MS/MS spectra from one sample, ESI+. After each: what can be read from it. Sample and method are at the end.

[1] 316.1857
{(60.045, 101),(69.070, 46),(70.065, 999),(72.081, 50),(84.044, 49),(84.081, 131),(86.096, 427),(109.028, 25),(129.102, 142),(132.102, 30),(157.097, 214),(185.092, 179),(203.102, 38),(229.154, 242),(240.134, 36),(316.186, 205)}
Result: Tentatively Ser-Pro-Ile, CCC(C)C(NC(=O)C1CCCN1C(=O)C(N)CO)C(=O)O or a related isomer (C14H25N3O5, [M+H]+). (p = 0.55). Retention time: 1.7 min.
Peak formulas, by exact mass: 60.045 C2H6NO+; 69.070 C5H9+; 70.065 C4H8N+; 72.081 C4H10N+; 84.044 C4H6NO+; 84.081 C5H10N+; 86.096 C5H12N+; 129.102 C6H13N2O+; 157.097 C7H13N2O2+; 185.092 C8H13N2O3+; 229.154 C11H21N2O3+ loss of C3H5NO2; 316.186 precursor
Ranked candidates for C14H25N3O5 [M+H]+: Ser-Pro-Ile, CCC(C)C(NC(=O)C1CCCN1C(=O)C(N)CO)C(=O)O: 55%; Ser-Pro-Leu, CC(C)CC(NC(=O)C1CCCN1C(=O)C(N)CO)C(=O)O: 10%; other: 35%

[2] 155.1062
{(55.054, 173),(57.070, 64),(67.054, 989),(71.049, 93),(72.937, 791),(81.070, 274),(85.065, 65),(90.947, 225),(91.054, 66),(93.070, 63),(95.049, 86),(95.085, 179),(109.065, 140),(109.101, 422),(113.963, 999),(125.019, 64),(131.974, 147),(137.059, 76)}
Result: Likely formula C9H14O2 ([M+H]+, ion C9H15O2+). (p = 0.76). Retention time: 1.7 min.
Peak formulas, by exact mass: 55.054 C4H7+; 57.070 C4H9+ loss of C5H6O2; 67.054 C5H7+ loss of C4H8O2; 71.049 C4H7O+ loss of C5H8O; 81.070 C6H9+ loss of C3H6O2; 85.065 C5H9O+ loss of C4H6O; 91.054 C7H7+ loss of C2H8O2; 93.070 C7H9+ loss of C2H6O2; 95.049 C6H7O+ loss of C3H8O; 95.085 C7H11+ loss of C2H4O2; 109.065 C7H9O+ loss of C2H6O; 109.101 C8H13+ loss of CH2O2

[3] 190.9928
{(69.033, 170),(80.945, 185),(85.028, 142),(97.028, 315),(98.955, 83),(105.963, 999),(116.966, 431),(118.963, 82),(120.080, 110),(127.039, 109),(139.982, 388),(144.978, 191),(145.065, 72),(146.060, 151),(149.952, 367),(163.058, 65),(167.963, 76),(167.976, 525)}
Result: Reads as inorganic or metal-containing ion. (p = 0.80). Retention time: 1.7 min.

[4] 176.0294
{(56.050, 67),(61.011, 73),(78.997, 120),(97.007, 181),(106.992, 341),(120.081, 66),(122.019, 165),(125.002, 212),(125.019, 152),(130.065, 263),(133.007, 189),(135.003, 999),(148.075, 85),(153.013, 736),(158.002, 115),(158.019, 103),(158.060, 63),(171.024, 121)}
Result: Precursor loses H2O to 158.019. Formula: undetermined. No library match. Retention time: 1.8 min.

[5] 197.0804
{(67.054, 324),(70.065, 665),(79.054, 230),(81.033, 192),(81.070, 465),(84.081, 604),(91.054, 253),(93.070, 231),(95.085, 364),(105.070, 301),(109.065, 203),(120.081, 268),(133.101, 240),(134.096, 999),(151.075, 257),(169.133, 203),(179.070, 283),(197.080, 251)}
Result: Precursor loses H2O to 179.070, CH2O2 to 151.075. Low-mass fragments fit 151.075 C9H11O2+, 134.096 C9H12N+, 120.081 C8H10N+, 109.065 C7H9O+, 105.070 C8H9+, 95.085 C7H11+, 93.070 C7H9+, 91.054 C7H7+, 81.070 C6H9+, 81.033 C5H5O+, 79.054 C6H7+, 67.054 C5H7+. Formula: undetermined. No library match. Retention time: 1.8 min.

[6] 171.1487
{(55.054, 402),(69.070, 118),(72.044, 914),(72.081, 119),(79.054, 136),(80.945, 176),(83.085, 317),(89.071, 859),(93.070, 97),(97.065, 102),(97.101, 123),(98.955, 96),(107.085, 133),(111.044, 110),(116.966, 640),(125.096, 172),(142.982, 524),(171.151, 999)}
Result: Low-mass fragments fit 125.096 C8H13O+, 97.101 C7H13+, 97.065 C6H9O+, 89.071 C3H9N2O+, 83.085 C6H11+, 72.081 C4H10N+, 72.044 C3H6NO+, 69.070 C5H9+, 55.054 C4H7+. Formula: undetermined. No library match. Retention time: 1.8 min.

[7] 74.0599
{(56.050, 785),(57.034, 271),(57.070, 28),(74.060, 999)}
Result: [M+H]+ of C3H7NO; best candidate, uncertain: Aminoacetone, CC(=O)CN. (p = 0.52). Retention time: 1.8 min.
Peak formulas, by exact mass: 56.050 C3H6N+ loss of H2O; 57.034 C3H5O+ loss of NH3; 74.060 precursor
Ranked candidates for C3H7NO [M+H]+: Aminoacetone, CC(=O)CN: 52%; other: 48%

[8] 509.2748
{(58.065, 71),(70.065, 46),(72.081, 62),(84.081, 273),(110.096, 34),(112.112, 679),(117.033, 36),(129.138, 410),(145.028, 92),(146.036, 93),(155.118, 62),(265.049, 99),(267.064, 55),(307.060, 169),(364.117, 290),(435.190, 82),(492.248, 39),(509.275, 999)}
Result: Best ion formula, uncertain: C28H37N4O5+. (p = 0.69). Retention time: 1.8 min.
Peak formulas, by exact mass: 58.065 C3H8N+; 70.065 C4H8N+; 72.081 C4H10N+; 84.081 C5H10N+; 110.096 C7H12N+; 112.112 C7H14N+; 117.033 C8H5O+; 129.138 C7H17N2+; 145.028 C9H5O2+; 146.036 C9H6O2+•; 155.118 C8H15N2O+; 265.049 C16H9O4+; 267.064 C16H11O4+; 307.060 C18H11O5+; 364.117 C21H18NO5+; 435.190 C25H27N2O5+ loss of C3H10N2; 492.248 C28H34N3O5+ loss of NH3; 509.275 precursor

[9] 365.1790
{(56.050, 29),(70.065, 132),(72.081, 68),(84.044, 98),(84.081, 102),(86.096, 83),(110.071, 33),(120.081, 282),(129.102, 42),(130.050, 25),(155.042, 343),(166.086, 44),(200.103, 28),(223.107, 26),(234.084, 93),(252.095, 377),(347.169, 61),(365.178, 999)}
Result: Best ion formula, uncertain: C15H26N4NaO5+. (p = 0.69). Retention time: 1.8 min.
Peak formulas, by exact mass: 56.050 C3H6N+; 70.065 C4H8N+; 72.081 C4H10N+; 84.044 C4H6NO+; 84.081 C5H10N+; 86.096 C5H12N+; 110.071 C5H8N3+; 120.081 C8H10N+; 129.102 C6H13N2O+; 130.050 C5H8NO3+; 155.042 C4H8N2NaO3+; 166.086 C9H12NO2+; 200.103 C8H14N3O3+; 223.107 C11H15N2O3+; 234.084 C9H13N3NaO3+; 252.095 C9H15N3NaO4+; 347.169 C15H24N4NaO4+ loss of H2O; 365.178 precursor

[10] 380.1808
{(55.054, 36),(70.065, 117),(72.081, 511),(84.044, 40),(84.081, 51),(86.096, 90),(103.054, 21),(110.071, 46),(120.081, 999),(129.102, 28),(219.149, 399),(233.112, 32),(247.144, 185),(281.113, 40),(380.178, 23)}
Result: Tentatively Val-Phe-Asp, CC(C)C(N)C(=O)NC(Cc1ccccc1)C(=O)NC(CC(=O)O)C(=O)O or a related isomer (C18H25N3O6, [M+H]+). Class: Polypeptides. (p = 0.64). Retention time: 1.9 min.
Peak formulas, by exact mass: 70.065 C4H8N+; 72.081 C4H10N+; 84.044 C4H6NO+; 84.081 C5H10N+; 86.096 C5H12N+; 110.071 C5H8N3+; 120.081 C8H10N+; 219.149 C13H19N2O+; 247.144 C14H19N2O2+; 380.178 precursor
Ranked candidates for C18H25N3O6 [M+H]+: Val-Phe-Asp, CC(C)C(N)C(=O)NC(Cc1ccccc1)C(=O)NC(CC(=O)O)C(=O)O: 64%; other: 36%

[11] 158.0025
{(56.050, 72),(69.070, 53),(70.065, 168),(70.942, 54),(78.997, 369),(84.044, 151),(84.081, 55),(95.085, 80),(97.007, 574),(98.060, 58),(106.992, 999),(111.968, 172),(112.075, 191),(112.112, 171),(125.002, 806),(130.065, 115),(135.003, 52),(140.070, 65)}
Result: Formula: undetermined. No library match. Retention time: 1.9 min.

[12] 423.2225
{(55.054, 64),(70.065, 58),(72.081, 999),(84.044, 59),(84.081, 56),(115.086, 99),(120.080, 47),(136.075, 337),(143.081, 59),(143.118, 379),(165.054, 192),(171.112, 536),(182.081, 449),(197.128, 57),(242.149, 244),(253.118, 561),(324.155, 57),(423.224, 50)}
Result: [M+H]+ of C20H30N4O6; probably CC(NC(=O)C(C)NC(=O)C(N)C(C)C)C(=O)NC(Cc1ccc(O)cc1)C(=O)O or a near isomer. Class: Polypeptides. (p = 0.77). Retention time: 1.9 min.
Peak formulas, by exact mass: 55.054 C4H7+; 70.065 C4H8N+; 72.081 C4H10N+; 84.044 C4H6NO+; 84.081 C5H10N+; 115.086 C5H11N2O+; 120.080 C8H10N+; 136.075 C8H10NO+; 143.081 C6H11N2O2+; 143.118 C7H15N2O+; 165.054 C9H9O3+; 171.112 C8H15N2O2+; 182.081 C9H12NO3+; 197.128 C10H17N2O2+; 242.149 C11H20N3O3+; 253.118 C12H17N2O4+; 324.155 C15H22N3O5+ loss of C5H9NO; 423.224 precursor
Ranked candidates for C20H30N4O6 [M+H]+: CC(NC(=O)C(C)NC(=O)C(N)C(C)C)C(=O)NC(Cc1ccc(O)cc1)C(=O)O: 77%; other: 23%

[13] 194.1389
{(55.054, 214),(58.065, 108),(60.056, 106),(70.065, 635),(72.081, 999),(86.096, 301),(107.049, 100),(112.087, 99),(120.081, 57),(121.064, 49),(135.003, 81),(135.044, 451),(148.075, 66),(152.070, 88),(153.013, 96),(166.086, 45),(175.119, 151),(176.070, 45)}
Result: Low-mass fragments fit 112.087 C5H10N3+, 86.096 C5H12N+, 72.081 C4H10N+, 58.065 C3H8N+. Formula: undetermined. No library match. Retention time: 1.9 min.

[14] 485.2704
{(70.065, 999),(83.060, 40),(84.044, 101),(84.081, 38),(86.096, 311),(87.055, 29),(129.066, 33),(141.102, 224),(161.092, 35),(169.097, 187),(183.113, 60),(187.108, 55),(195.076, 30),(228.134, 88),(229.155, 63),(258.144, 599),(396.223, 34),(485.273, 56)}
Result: Likely formula C21H36N6O7 ([M+H]+, ion C21H37N6O7+). Class: Polypeptides. (p = 0.81). Retention time: 1.9 min.
Peak formulas, by exact mass: 70.065 C4H8N+; 83.060 C4H7N2+; 84.044 C4H6NO+; 86.096 C5H12N+; 141.102 C7H13N2O+; 169.097 C8H13N2O2+; 183.113 C9H15N2O2+; 187.108 C8H15N2O3+; 228.134 C10H18N3O3+; 229.155 C11H21N2O3+; 258.144 C11H20N3O4+; 485.273 precursor

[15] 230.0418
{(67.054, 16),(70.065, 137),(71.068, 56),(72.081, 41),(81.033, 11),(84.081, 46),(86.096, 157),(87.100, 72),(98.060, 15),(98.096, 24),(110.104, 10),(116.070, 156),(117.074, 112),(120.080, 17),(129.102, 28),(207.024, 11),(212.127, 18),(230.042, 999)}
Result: Ion formula C10H9NNaO4+; adduct and structure open. Another ion of the same compound would help confirm this. Retention time: 1.9 min.

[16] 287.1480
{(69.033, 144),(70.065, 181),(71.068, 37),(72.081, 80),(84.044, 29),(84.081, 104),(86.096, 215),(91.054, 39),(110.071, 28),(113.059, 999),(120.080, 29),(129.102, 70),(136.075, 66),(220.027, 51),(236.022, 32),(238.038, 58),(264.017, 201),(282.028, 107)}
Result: Low-mass fragments fit 136.075 C8H10NO+, 129.102 C6H13N2O+, 113.059 C6H9O2+, 86.096 C5H12N+, 84.081 C5H10N+, 72.081 C4H10N+, 70.065 C4H8N+, 69.033 C4H5O+. Formula: undetermined. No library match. Retention time: 1.9 min.

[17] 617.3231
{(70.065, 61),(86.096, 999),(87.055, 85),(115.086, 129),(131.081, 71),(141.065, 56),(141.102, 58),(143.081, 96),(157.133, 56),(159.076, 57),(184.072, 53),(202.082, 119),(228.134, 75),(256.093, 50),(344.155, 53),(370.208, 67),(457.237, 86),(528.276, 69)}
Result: Low-mass fragments fit 159.076 C6H11N2O3+, 157.133 C8H17N2O+, 143.081 C6H11N2O2+, 141.102 C7H13N2O+, 141.065 C6H9N2O2+, 131.081 C5H11N2O2+, 115.086 C5H11N2O+, 87.055 C3H7N2O+, 86.096 C5H12N+, 70.065 C4H8N+. Tentative formulas, best first: C25H45N8O10+ (100% of fragment height). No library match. Retention time: 1.9 min.

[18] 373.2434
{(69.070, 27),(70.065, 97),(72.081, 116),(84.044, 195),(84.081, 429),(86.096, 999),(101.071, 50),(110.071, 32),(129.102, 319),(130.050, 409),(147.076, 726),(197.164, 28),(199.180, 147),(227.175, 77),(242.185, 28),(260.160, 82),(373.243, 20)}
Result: Tentatively Ile-Ile-Gln, CCC(C)C(N)C(=O)NC(C(=O)NC(CCC(N)=O)C(=O)O)C(C)CC or a related isomer (C17H32N4O5, [M+H]+). Class: Polypeptides. (p = 0.52). Retention time: 1.9 min.
Peak formulas, by exact mass: 70.065 C4H8N+; 72.081 C4H10N+; 84.044 C4H6NO+; 84.081 C5H10N+; 86.096 C5H12N+; 101.071 C4H9N2O+; 129.102 C6H13N2O+; 130.050 C5H8NO3+; 147.076 C5H11N2O3+; 199.180 C11H23N2O+; 227.175 C12H23N2O2+; 260.160 C11H22N3O4+; 373.243 precursor
Ranked candidates for C17H32N4O5 [M+H]+: Ile-Ile-Gln, CCC(C)C(N)C(=O)NC(C(=O)NC(CCC(N)=O)C(=O)O)C(C)CC: 17%; Ile-Leu-Gln, CCC(C)C(N)C(=O)NC(CC(C)C)C(=O)NC(CCC(N)=O)C(=O)O: 5%; Leu-Ile-Gln, CCC(C)C(NC(=O)C(N)CC(C)C)C(=O)NC(CCC(N)=O)C(=O)O: 4%; Leu-Leu-Gln, CC(C)CC(N)C(=O)NC(CC(C)C)C(=O)NC(CCC(N)=O)C(=O)O: 4%; other: 70%

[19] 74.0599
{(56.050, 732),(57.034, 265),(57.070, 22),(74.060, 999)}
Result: [M+H]+ of C3H7NO; best candidate, uncertain: Aminoacetone, CC(=O)CN. (p = 0.52). Retention time: 2.0 min.
Peak formulas, by exact mass: 56.050 C3H6N+ loss of H2O; 57.034 C3H5O+ loss of NH3; 74.060 precursor
Ranked candidates for C3H7NO [M+H]+: Aminoacetone, CC(=O)CN: 52%; other: 48%

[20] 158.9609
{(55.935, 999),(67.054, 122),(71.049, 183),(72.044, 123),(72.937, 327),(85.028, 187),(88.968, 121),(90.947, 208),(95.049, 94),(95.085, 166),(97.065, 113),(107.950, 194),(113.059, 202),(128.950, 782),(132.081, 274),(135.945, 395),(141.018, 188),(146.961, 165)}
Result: Reads as inorganic or metal-containing ion. (p = 0.80). Retention time: 2.0 min.

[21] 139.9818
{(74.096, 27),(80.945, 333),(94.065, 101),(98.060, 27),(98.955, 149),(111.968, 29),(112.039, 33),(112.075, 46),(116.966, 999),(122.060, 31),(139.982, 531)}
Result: Reads as inorganic or metal-containing ion. (p = 0.80). Retention time: 2.0 min.

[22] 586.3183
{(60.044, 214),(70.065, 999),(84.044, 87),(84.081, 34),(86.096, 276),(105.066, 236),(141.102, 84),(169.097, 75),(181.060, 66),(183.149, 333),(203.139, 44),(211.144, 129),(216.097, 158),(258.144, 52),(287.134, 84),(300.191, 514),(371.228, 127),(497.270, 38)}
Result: Likely formula C25H43N7O9 ([M+H]+, ion C25H44N7O9+). Class: Polypeptides. (p = 0.90). Retention time: 2.1 min.
Peak formulas, by exact mass: 60.044 C2H6NO+; 70.065 C4H8N+; 84.044 C4H6NO+; 86.096 C5H12N+; 105.066 C3H9N2O2+; 141.102 C7H13N2O+; 169.097 C8H13N2O2+; 181.060 C8H9N2O3+; 183.149 C10H19N2O+; 203.139 C9H19N2O3+; 211.144 C11H19N2O2+; 216.097 C8H14N3O4+; 258.144 C11H20N3O4+; 287.134 C11H19N4O5+; 300.191 C14H26N3O4+
Ranked candidates for C25H43N7O9 [M+H]+: CC(C)CC(NC(=O)C1CCCN1C(=O)C(C)NC(=O)C(CCC(N)=O)NC(=O)C(N)CO)C(=O)NC(C)C(=O)O (in silico): 15%; other: 85%

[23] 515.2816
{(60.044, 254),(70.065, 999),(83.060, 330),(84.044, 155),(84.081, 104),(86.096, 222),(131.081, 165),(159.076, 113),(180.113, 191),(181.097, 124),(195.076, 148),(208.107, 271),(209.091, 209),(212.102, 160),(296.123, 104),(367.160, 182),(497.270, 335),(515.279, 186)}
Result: Best ion formula, uncertain: C22H39N6O8+. (p = 0.52). Retention time: 2.1 min.
Peak formulas, by exact mass: 60.044 C2H6NO+; 70.065 C4H8N+; 83.060 C4H7N2+; 84.044 C4H6NO+; 84.081 C5H10N+; 86.096 C5H12N+; 131.081 C5H11N2O2+; 159.076 C6H11N2O3+; 180.113 C9H14N3O+; 181.097 C9H13N2O2+; 195.076 C9H11N2O3+; 208.107 C10H14N3O2+; 209.091 C10H13N2O3+; 212.102 C9H14N3O3+; 296.123 C13H18N3O5+; 367.160 C16H23N4O6+; 497.270 C22H37N6O7+ loss of H2O; 515.279 precursor
Ranked candidates for C22H38N6O8 [M+H]+: CC(C)CC(N)C(=O)N1CCCC1C(=O)NC(CCC(N)=O)C(=O)NC(C(=O)NCC(=O)O)C(C)O: 7%; CC(C)CC(NC(=O)C(NC(=O)CNC(=O)C(CCC(N)=O)NC(=O)C1CCCN1)C(C)O)C(=O)O (in silico): 4%; other: 89%

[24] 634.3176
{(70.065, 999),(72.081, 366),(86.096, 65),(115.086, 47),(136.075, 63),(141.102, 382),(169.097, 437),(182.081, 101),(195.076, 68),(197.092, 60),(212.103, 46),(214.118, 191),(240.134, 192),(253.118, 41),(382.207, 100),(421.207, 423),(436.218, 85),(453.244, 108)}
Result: Likely formula C29H43N7O9 ([M+H]+, ion C29H44N7O9+). Class: Polypeptides. (p = 0.88). Retention time: 2.2 min.
Peak formulas, by exact mass: 70.065 C4H8N+; 72.081 C4H10N+; 86.096 C5H12N+; 115.086 C5H11N2O+; 136.075 C8H10NO+; 141.102 C7H13N2O+; 169.097 C8H13N2O2+; 182.081 C9H12NO3+; 195.076 C9H11N2O3+; 197.092 C9H13N2O3+; 212.103 C9H14N3O3+; 214.118 C9H16N3O3+; 240.134 C11H18N3O3+; 253.118 C12H17N2O4+; 421.207 C20H29N4O6+; 436.218 C20H30N5O6+; 453.244 C20H33N6O6+
Ranked candidates for C29H43N7O9 [M+H]+: CC(NC(=O)C(C)NC(=O)C1CCCN1C(=O)C(CC(N)=O)NC(=O)C(N)C(C)C)C(=O)NC(Cc1ccc(O)cc1)C(=O)O (in silico): 17%; other: 83%

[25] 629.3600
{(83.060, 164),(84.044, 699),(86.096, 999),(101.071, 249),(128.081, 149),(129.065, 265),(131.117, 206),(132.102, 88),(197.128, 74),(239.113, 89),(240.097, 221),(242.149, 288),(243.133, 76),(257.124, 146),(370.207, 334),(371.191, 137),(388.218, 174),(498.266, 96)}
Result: Likely formula C27H48N8O9 ([M+H]+, ion C27H49N8O9+). Class: Polypeptides. (p = 0.88). Retention time: 2.2 min.
Peak formulas, by exact mass: 83.060 C4H7N2+; 84.044 C4H6NO+; 86.096 C5H12N+; 101.071 C4H9N2O+; 128.081 C5H10N3O+; 129.065 C5H9N2O2+; 131.117 C6H15N2O+; 132.102 C6H14NO2+; 197.128 C10H17N2O2+; 239.113 C10H15N4O3+; 240.097 C10H14N3O4+; 242.149 C11H20N3O3+; 243.133 C11H19N2O4+; 257.124 C10H17N4O4+; 371.191 C16H27N4O6+; 388.218 C16H30N5O6+; 498.266 C21H36N7O7+

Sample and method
Sample origin: Mus musculus
Acquired on: Q Exactive
Material: stomach tissue
Method: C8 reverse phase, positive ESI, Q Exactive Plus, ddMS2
Data set: Mice GIMap Stomach Positive
